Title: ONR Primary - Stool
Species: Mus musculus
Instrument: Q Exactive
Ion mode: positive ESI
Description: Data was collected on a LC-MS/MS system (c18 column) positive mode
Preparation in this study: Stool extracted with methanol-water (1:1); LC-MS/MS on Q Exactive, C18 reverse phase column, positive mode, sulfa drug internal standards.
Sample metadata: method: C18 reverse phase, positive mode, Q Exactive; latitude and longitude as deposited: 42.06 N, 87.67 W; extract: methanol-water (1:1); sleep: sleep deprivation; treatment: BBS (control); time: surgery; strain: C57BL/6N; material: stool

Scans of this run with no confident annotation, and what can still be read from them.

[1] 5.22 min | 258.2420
57.070 ... 6 "C4H9+", 60.045 ... 15 "C2H6NO+", 69.070 ... 5 "C5H9+"
81.070 ... 7 "C6H9+", 83.086 ... 5 "C6H11+", 95.085 ... 8 "C7H11+"
109.101 ... 6 "C8H13+", 198.221 ... 5 "C13H28N+", 212.237 ... 8 "C14H30N+"
213.165 ... 4, 215.119 ... 16, 224.125 ... 17
228.232 ... 55 "C14H30NO+", 235.751 ... 4, 240.231 ... 26 "C15H30NO+"
241.194 ... 4, 245.221 ... 4, 258.242 ... 100 "C15H32NO2+ (precursor)"
Identity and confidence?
Ion C15H32NO2+, likely [M+H]+ of C15H31NO2; structure open. Estimated probability 0.74.

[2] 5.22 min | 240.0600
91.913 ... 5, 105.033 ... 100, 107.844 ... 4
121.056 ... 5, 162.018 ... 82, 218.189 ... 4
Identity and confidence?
Candidate ion formulas, none certain: C9H10N3O5+ (70% of fragment height).

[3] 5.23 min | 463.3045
81.070 ... 4 "C6H9+", 99.044 ... 4 "C5H7O2+", 107.086 ... 7 "C8H11+"
126.022 ... 20, 131.086 ... 4, 145.101 ... 9 "C11H13+"
147.117 ... 9 "C11H15+", 157.101 ... 5 "C12H13+", 159.117 ... 7 "C12H15+"
208.064 ... 4, 209.133 ... 6 "C16H17+", 227.142 ... 5 "C16H19O+"
253.195 ... 32 "C19H25+", 271.205 ... 100 "C19H27O+", 272.207 ... 5
289.217 ... 33 "C19H29O2+", 337.254 ... 9 "C24H33O+", 338.257 ... 8
Which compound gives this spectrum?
Ion C27H43O6+, likely [M+H]+ of C27H42O6; structure open. Estimated probability 0.83.

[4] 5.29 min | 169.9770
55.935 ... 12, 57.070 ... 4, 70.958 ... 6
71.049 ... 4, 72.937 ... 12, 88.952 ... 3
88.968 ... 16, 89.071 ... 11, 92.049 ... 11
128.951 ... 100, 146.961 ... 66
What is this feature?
Reads as inorganic or metal-containing ion. Estimated probability 0.80.

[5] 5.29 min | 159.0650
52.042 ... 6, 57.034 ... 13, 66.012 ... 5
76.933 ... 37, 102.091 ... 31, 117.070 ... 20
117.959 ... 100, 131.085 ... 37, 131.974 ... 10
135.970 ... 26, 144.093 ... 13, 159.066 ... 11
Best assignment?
Reads as inorganic or metal-containing ion. This scan alone may not settle the call. Estimated probability 0.78.

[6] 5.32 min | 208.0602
81.070 ... 3, 84.960 ... 47, 91.910 ... 5
93.070 ... 4, 95.086 ... 4, 102.970 ... 4
107.085 ... 4, 108.994 ... 3, 115.964 ... 6
143.997 ... 7, 149.060 ... 20 "C9H9O2+", 149.133 ... 4
161.133 ... 4, 162.055 ... 100 "C9H8NO2+"
Which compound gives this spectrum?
Ion C10H10NO4+, likely [M+H]+ of C10H9NO4; structure open. Estimated probability 0.87.

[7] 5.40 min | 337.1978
81.070 ... 3 "C6H9+", 95.085 ... 3 "C7H11+", 107.086 ... 7 "C8H11+"
109.102 ... 3 "C8H13+", 143.085 ... 3 "C11H11+", 145.101 ... 7 "C11H13+"
169.101 ... 3 "C13H13+", 171.117 ... 5 "C13H15+", 209.133 ... 11 "C16H17+"
213.163 ... 3 "C16H21+", 223.148 ... 3, 225.164 ... 6
227.143 ... 7 "C16H19O+", 237.162 ... 4, 255.174 ... 8
309.258 ... 7, 319.242 ... 21, 337.198 ... 100 "C17H30NaO5+ (precursor)"
What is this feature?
Ion formula probably C17H30NaO5+. Another ion of the same compound would help confirm this. Estimated probability 0.63.

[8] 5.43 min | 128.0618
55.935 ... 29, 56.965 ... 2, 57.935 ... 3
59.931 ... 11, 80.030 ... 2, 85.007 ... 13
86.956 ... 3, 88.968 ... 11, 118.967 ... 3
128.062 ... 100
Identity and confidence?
Reads as inorganic or metal-containing ion. This scan alone may not settle the call. Estimated probability 0.78.
